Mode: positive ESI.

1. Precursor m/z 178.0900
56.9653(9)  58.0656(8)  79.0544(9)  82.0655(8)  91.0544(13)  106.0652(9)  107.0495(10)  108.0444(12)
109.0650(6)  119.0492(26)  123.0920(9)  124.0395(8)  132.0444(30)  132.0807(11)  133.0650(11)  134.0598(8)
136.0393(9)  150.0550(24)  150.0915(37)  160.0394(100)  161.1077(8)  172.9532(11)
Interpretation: By mass alone: 58.0656 C3H8N+. Formula: undetermined. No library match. Observed at 0.7 min.

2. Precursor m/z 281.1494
56.9110(3)  70.0655(5)(C4H8N+)  81.0949(4)  86.0967(6)(C5H12N+)  87.0441(18)(C4H7O2+)  121.9532(4)  180.1987(5)  195.1128(27)(C10H15N2O2+)
206.9827(4)  238.1515(4)  281.1496(100)(C14H21N2O4+ (precursor))
Interpretation: Best ion formula, uncertain: C14H21N2O4+. Observed at 1.2 min.
Possible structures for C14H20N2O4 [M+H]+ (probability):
  2-[N-(2-acetyloxyethyl)-3-aminoanilino]ethyl acetate, CC(=O)OCCN(CCOC(C)=O)c1cccc(N)c1 0.09
  COC(=O)CCn1nc2c(c1C)CC1(CC2)OCCO1 0.03
  not listed 0.88

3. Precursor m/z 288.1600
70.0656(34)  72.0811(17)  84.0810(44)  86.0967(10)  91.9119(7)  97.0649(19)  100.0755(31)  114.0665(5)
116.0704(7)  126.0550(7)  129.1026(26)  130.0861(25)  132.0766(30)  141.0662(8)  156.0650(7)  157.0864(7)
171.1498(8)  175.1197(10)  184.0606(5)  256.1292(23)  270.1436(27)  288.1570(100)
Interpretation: By mass alone: 171.1498 C9H19N2O+, 157.0864 C8H13O3+, 130.0861 C6H12NO2+, 129.1026 C6H13N2O+, 126.0550 C6H8NO2+, 116.0704 C5H10NO2+, 114.0665 C4H8N3O+, 100.0755 C5H10NO+, 97.0649 C6H9O+, 86.0967 C5H12N+, 84.0810 C5H10N+, 72.0811 C4H10N+, 70.0656 C4H8N+. Candidate ion formulas, none certain: C17H22NO3+ (score 0.25, explains 61%). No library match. Observed at 0.5 min.

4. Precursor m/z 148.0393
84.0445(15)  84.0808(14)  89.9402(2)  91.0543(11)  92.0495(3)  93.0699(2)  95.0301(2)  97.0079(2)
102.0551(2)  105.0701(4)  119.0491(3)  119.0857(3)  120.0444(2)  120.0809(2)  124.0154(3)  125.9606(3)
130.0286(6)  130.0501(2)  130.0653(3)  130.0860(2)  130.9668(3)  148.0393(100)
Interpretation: Ion formula C8H6NO2+; adduct and structure open. Observed at 2.1 min.

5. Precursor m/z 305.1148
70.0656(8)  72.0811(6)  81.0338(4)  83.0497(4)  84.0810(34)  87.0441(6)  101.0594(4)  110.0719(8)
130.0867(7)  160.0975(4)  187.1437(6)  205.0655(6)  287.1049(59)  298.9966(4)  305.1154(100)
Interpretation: Precursor loses H2O to 287.1049. By mass alone: 130.0867 C6H12NO2+, 87.0441 C4H7O2+, 84.0810 C5H10N+, 83.0497 C5H7O+, 81.0338 C5H5O+, 72.0811 C4H10N+, 70.0656 C4H8N+. Formula: undetermined. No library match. Observed at 0.6 min.

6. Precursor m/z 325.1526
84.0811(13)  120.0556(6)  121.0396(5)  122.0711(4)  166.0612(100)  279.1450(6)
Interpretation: By mass alone: 120.0556 C6H6N3+, 84.0811 C5H10N+. Formula: undetermined. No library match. Observed at 0.8 min.

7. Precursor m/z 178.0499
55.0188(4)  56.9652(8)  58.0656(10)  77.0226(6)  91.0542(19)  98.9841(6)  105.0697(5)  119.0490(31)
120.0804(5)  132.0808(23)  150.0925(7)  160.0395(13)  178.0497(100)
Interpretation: Best ion formula, uncertain: C9H8NO3+. Observed at 1.0 min.

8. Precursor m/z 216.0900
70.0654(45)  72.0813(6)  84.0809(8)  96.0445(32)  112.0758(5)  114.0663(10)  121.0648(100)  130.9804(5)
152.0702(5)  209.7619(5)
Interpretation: By mass alone: 121.0648 C8H9O+, 114.0663 C4H8N3O+, 112.0758 C6H10NO+, 96.0445 C5H6NO+, 84.0809 C5H10N+, 72.0813 C4H10N+, 70.0654 C4H8N+. Formula: undetermined. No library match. Observed at 0.7 min.

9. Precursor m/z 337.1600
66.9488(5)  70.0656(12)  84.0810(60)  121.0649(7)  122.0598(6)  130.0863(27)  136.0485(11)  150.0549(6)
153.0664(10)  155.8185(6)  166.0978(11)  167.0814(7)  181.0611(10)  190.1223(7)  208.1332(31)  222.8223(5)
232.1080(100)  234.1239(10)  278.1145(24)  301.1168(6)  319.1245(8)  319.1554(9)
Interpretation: By mass alone: 153.0664 C7H9N2O2+, 130.0863 C6H12NO2+, 121.0649 C8H9O+, 84.0810 C5H10N+, 70.0656 C4H8N+. Formula: undetermined. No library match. Observed at 0.6 min.

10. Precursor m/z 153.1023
56.9654(3)  69.0398(2)  70.9422(3)  71.9305(3)  72.9378(2)  79.0545(5)(C6H7+)  82.0652(4)(C5H8N+)  84.0810(6)(C5H10N+)
84.1046(3)  86.0134(3)  94.0652(2)(C6H8N+)  107.0492(13)(C7H7O+)  111.0443(2)  111.9686(4)  123.0917(6)(C7H11N2+)  125.0597(6)
126.0914(11)(C7H12NO+)  129.1564(3)  135.0825(3)  135.0916(24)(C8H11N2+)  136.0759(4)(C8H10NO+)  153.1022(100)(C8H13N2O+ (precursor))
Interpretation: Best ion formula, uncertain: C8H13N2O+. Observed at 1.0 min.
Possible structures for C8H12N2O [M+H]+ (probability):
  3-hydroxyquinuclidine-3-carbonitrile, N#CC1(O)CN2CCC1CC2 0.19
  not listed 0.81

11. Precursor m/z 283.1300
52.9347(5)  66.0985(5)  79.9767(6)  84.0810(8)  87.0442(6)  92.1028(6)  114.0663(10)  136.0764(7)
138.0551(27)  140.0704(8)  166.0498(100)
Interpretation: By mass alone: 140.0704 C7H10NO2+, 138.0551 C7H8NO2+, 136.0764 C8H10NO+, 114.0663 C4H8N3O+, 87.0442 C4H7O2+, 84.0810 C5H10N+. Formula: undetermined. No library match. Observed at 1.0 min.

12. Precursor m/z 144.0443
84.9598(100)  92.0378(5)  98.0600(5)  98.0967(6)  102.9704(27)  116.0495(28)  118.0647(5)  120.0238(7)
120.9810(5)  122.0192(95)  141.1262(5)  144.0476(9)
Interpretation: Best ion formula, uncertain: C9H6NO+. A better scan would help confirm this. Much of the strong signal is not assigned to this ion. Observed at 1.5 min.

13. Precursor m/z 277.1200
58.8942(5)  66.9797(5)  84.0809(29)(C5H10N+)  86.0965(6)(C5H12N+)  100.0756(29)(C5H10NO+)  118.0861(47)(C5H12NO2+)  136.0749(7)(C8H10NO+)  192.1543(6)
231.1131(40)(C13H15N2O2+)  259.1190(12)  277.1168(100)(C14H17N2O4+ (precursor))
Interpretation: Best ion formula, uncertain: C14H17N2O4+. Observed at 0.7 min.

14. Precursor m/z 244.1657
50.0173(4)  60.0721(4)  65.0251(5)  70.0654(5)(C4H8N+)  84.0808(5)(C5H10N+)  86.0905(7)  86.0964(13)(C5H12N+)  105.0699(10)(C8H9+)
141.0652(11)(C6H9N2O2+)  164.0702(14)  202.1207(6)  212.1396(100)(C10H18N3O2+)  222.1897(6)  244.1655(51)(C11H22N3O3+ (precursor))
Interpretation: Ion formula C11H22N3O3+; adduct and structure open. A better scan would help confirm this. Observed at 2.0 min.

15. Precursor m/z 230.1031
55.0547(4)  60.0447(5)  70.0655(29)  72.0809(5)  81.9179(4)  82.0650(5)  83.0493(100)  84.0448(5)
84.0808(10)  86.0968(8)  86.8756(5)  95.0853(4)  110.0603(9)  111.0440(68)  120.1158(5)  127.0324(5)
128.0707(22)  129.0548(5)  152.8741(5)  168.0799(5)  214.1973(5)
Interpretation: By mass alone: 129.0548 C6H9O3+, 128.0707 C6H10NO2+, 111.0440 C6H7O2+, 110.0603 C6H8NO+, 86.0968 C5H12N+, 84.0808 C5H10N+, 84.0448 C4H6NO+, 83.0493 C5H7O+, 72.0809 C4H10N+, 70.0655 C4H8N+, 60.0447 C2H6NO+. Candidate ion formulas, none certain: C10H16NO5+ (score 0.28, explains 77%). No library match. Observed at 2.1 min.

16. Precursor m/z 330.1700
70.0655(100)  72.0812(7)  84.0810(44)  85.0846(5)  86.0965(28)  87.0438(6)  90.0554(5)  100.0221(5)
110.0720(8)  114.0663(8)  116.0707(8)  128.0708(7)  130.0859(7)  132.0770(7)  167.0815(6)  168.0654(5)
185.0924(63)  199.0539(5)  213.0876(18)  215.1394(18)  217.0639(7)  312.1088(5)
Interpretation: By mass alone: 167.0815 C8H11N2O2+, 128.0708 C6H10NO2+, 116.0707 C5H10NO2+, 114.0663 C4H8N3O+, 87.0438 C4H7O2+, 86.0965 C5H12N+, 84.0810 C5H10N+, 72.0812 C4H10N+, 70.0655 C4H8N+. Formula: undetermined. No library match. Observed at 0.6 min.

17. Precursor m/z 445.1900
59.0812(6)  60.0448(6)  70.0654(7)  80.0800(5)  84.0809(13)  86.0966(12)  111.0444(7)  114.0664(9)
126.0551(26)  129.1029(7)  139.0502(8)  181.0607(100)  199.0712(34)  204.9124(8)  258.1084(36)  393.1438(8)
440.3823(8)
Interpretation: Candidate ion formulas, none certain: C22H29N4O4S+ (score 0.58, explains 79%). If right, neutral C22H28N4O4S, [M+H]+. If C22H29N4O4S+: assigned ions: 199.0712 C8H11N2O4+, 181.0607 C8H9N2O3+, 139.0502 C6H7N2O2+, 129.1029 C6H13N2O+, 126.0551 C6H8NO2+, 114.0664 C4H8N3O+, 111.0444 C6H7O2+, 86.0966 C5H12N+, 84.0809 C5H10N+, 70.0654 C4H8N+, 60.0448 C2H6NO+. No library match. Observed at 2.1 min.

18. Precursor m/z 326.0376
61.0779(5)  84.0808(6)  149.0836(5)  150.0764(5)  160.9279(6)  168.0863(7)  181.8069(7)  225.1713(6)
232.0296(7)(C9H6N5OS+)  233.0368(40)(C9H7N5OS+•)  246.0449(35)(C10H8N5OS+)  260.0242(25)(C10H6N5O2S+)  261.0314(37)(C10H7N5O2S+•)  308.0268(74)(C11H10N5O2S2+)  326.0372(100)(C11H12N5O3S2+ (precursor))
Interpretation: Likely Urothion, CSc1c(C(O)CO)sc2nc3nc(N)[nH]c(=O)c3nc12 (C11H11N5O3S2, [M+H]+). Observed at 1.3 min.
Possible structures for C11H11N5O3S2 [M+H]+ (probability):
  Urothion, CSc1c(C(O)CO)sc2nc3nc(N)[nH]c(=O)c3nc12 0.74
  not listed 0.26

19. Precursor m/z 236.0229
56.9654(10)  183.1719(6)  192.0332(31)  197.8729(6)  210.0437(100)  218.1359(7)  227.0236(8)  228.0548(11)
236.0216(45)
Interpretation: Reads as calcium adduct ion (CaC9H10NO4+). Observed at 1.5 min.

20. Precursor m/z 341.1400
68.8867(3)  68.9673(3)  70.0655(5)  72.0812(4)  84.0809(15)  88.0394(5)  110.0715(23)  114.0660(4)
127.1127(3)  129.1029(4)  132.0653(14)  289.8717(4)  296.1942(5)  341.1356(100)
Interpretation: By mass alone: 132.0653 C5H10NO3+, 129.1029 C6H13N2O+, 114.0660 C4H8N3O+, 110.0715 C5H8N3+, 88.0394 C3H6NO2+, 84.0809 C5H10N+, 72.0812 C4H10N+, 70.0655 C4H8N+. Formula: undetermined. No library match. Observed at 0.7 min.

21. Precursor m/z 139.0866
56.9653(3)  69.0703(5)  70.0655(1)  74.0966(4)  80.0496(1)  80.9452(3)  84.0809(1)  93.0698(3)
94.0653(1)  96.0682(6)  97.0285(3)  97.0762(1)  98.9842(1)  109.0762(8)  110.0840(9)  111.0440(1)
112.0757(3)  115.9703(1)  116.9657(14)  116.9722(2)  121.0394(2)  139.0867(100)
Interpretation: Best ion formula, uncertain: C7H11N2O+. A better scan would help confirm this. Observed at 0.8 min.

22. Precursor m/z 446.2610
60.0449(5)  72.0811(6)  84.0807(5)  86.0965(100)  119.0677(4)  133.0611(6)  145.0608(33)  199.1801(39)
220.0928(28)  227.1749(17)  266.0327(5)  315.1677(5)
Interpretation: By mass alone: 145.0608 C5H9N2O3+, 86.0965 C5H12N+, 84.0807 C5H10N+, 72.0811 C4H10N+. Candidate ion formulas, none certain: C19H36N5O7+ (score 0.17, explains 86%). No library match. Observed at 2.2 min.

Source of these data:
Organism or sample type: Mus musculus
Mass spectrometer: Q Exactive
Preparation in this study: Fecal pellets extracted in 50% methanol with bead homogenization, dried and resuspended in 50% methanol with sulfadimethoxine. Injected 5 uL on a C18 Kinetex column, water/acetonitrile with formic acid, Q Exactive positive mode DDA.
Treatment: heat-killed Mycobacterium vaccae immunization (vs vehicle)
Setting: chronic disruption of rhythms
Social defeat: SD
Material: feces
Time: day -1
Strain: C57BL/6N
Latitude and longitude as deposited: 40.10 N, 107.25 W
Method: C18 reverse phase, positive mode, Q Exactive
Dataset: ONR Primary - Stool
